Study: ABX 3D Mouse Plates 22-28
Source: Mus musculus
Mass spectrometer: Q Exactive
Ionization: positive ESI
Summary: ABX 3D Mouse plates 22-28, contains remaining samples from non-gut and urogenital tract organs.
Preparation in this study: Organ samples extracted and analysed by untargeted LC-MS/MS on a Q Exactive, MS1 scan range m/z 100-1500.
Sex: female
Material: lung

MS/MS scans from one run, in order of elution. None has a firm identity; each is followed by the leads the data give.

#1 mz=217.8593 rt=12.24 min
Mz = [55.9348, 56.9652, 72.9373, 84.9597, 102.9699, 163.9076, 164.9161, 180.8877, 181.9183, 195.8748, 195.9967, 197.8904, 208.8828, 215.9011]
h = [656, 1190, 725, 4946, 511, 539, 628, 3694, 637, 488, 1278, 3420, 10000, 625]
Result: Reads as inorganic or metal-containing ion. (p = 0.80)

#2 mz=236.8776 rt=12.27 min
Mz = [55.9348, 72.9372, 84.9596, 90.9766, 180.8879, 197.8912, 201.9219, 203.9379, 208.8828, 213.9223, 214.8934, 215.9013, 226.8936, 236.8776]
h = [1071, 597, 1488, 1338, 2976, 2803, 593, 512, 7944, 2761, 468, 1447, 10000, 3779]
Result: Reads as inorganic or metal-containing ion. (p = 0.80)

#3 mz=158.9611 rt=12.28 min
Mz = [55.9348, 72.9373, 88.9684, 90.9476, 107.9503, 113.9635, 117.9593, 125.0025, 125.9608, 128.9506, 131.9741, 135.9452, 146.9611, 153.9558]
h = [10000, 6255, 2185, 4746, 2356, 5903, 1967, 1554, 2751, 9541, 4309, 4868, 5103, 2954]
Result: Reads as inorganic or metal-containing ion. (p = 0.80)
